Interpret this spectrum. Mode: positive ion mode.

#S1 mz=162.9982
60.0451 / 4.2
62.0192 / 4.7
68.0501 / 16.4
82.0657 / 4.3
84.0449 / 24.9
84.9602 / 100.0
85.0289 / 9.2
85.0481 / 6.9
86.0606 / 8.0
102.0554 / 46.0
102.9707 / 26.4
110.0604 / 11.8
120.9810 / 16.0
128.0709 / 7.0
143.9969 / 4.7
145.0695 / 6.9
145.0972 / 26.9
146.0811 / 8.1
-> Reads as inorganic or metal-containing ion. This scan alone may not settle the call. RT 0.7 min.

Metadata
MS platform: Q Exactive HF
Preparation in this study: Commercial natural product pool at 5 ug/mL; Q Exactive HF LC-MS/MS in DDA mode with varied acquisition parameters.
This injection: method: DDA, AGC target 1E6; dose: 5 ug/mL; material: commercial natural products pool
Title: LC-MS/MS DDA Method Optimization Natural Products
